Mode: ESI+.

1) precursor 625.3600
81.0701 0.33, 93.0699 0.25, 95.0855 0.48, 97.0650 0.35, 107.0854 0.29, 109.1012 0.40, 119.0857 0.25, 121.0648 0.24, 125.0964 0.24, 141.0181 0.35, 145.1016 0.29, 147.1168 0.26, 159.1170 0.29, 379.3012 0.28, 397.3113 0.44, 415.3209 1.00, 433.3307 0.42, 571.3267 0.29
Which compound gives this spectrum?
Neutral losses: 3 H2O to 571.3267. By mass alone: 159.1170 C12H15+, 147.1168 C11H15+, 145.1016 C11H13+, 125.0964 C8H13O+, 119.0857 C9H11+, 109.1012 C8H13+, 107.0854 C8H11+, 95.0855 C7H11+, 93.0699 C7H9+, 81.0701 C6H9+. Candidate ion formulas, none certain: C33H53O11+ (100% of fragment height). It comes off at 3.2 min.

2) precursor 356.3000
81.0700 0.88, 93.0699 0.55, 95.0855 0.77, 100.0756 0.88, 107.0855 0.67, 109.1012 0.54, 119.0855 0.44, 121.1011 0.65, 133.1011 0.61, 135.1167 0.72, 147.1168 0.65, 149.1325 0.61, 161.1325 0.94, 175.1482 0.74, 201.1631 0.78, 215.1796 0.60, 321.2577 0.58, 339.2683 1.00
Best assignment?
By mass alone: 149.1325 C11H17+, 147.1168 C11H15+, 135.1167 C10H15+, 133.1011 C10H13+, 121.1011 C9H13+, 119.0855 C9H11+, 109.1012 C8H13+, 107.0855 C8H11+, 95.0855 C7H11+, 93.0699 C7H9+, 81.0700 C6H9+. It comes off at 3.4 min.

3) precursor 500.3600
59.0496 0.67 <C3H7O+>, 81.0701 0.17 <C6H9+>, 95.0856 0.18 <C7H11+>, 107.0856 0.15 <C8H11+>, 109.1013 0.12 <C8H13+>, 117.0910 0.22 <C6H13O2+>, 119.0856 0.11 <C9H11+>, 121.1011 0.12 <C9H13+>, 133.1011 0.18 <C10H13+>, 145.1012 0.16 <C11H13+>, 147.1169 0.11 <C11H15+>, 159.1169 0.17 <C12H15+>, 173.0811 0.19 <C8H13O4+>, 253.1950 0.13 <C19H25+>, 429.3000 1.00 <C27H41O4+>, 430.3036 0.36, 447.3081 0.36 <C27H43O5+>, 448.3117 0.11
Best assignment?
Ion C27H50NO7+, likely [M+NH4]+ of C27H46O7; structure open. Likely class: Steroids and steroid derivatives. This scan alone may not settle the call. It comes off at 3.2 min.

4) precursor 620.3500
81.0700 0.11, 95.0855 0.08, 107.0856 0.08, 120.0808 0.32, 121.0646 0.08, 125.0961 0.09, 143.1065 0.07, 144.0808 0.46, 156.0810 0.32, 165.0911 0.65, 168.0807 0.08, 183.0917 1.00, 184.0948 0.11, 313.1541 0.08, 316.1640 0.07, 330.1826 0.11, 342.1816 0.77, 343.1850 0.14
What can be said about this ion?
By mass alone: 156.0810 C11H10N+, 144.0808 C10H10N+, 120.0808 C8H10N+, 107.0856 C8H11+, 95.0855 C7H11+, 81.0700 C6H9+. It comes off at 3.1 min.

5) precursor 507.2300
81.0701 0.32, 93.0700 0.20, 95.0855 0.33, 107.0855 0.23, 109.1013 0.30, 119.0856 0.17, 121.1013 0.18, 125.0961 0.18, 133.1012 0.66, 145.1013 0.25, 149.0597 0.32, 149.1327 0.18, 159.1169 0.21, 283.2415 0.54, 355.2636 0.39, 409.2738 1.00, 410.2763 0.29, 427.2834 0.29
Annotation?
By mass alone: 159.1169 C12H15+, 149.1327 C11H17+, 145.1013 C11H13+, 133.1012 C10H13+, 121.1013 C9H13+, 119.0856 C9H11+, 109.1013 C8H13+, 107.0855 C8H11+, 95.0855 C7H11+, 93.0700 C7H9+, 81.0701 C6H9+. It comes off at 3.3 min.

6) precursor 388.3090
60.0812 0.14 <C3H10N+>, 67.0546 0.07 <C5H7+>, 81.0701 0.14 <C6H9+>, 85.0285 1.00 <C4H5O2+>, 93.0699 0.12 <C7H9+>, 95.0855 0.15 <C7H11+>, 97.1012 0.07 <C7H13+>, 107.0856 0.12 <C8H11+>, 109.1011 0.10 <C8H13+>, 121.0648 0.08 <C8H9O+>, 121.1011 0.11 <C9H13+>, 125.0962 0.10 <C8H13O+>, 135.1167 0.08 <C10H15+>, 197.1327 0.07 <C15H17+>, 311.2220 0.07 <C18H31O4+>, 353.2462 0.09, 371.2606 0.08, 388.3067 0.60 <C21H42NO5+ (precursor)>
Identity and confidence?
Ion formula probably C21H42NO5+. It comes off at 3.2 min.

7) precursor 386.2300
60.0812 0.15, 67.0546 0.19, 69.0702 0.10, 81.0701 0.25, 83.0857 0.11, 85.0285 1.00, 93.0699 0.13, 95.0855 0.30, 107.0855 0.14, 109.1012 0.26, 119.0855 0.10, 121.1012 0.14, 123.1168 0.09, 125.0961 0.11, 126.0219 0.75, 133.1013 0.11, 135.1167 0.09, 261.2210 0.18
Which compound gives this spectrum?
By mass alone: 135.1167 C10H15+, 133.1013 C10H13+, 123.1168 C9H15+, 121.1012 C9H13+, 119.0855 C9H11+, 109.1012 C8H13+, 107.0855 C8H11+, 95.0855 C7H11+, 93.0699 C7H9+, 85.0285 C4H5O2+, 83.0857 C6H11+, 81.0701 C6H9+, 69.0702 C5H9+, 67.0546 C5H7+, 60.0812 C3H10N+. It comes off at 3.3 min.

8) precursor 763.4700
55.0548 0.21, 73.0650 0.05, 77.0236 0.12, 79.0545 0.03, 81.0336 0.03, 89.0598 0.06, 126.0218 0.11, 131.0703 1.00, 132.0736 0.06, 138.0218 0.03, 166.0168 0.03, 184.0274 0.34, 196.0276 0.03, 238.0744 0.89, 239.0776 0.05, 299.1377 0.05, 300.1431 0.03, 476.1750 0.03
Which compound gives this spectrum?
By mass alone: 89.0598 C4H9O2+, 77.0236 C2H5O3+, 55.0548 C4H7+. It comes off at 3.2 min.

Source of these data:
Organism: Homo sapiens
MS platform: Q Exactive
Sample: method: C18 reverse phase, positive ESI, Q Exactive; extract: ethanol-water (9:1); time: day 9; material: feces
Repository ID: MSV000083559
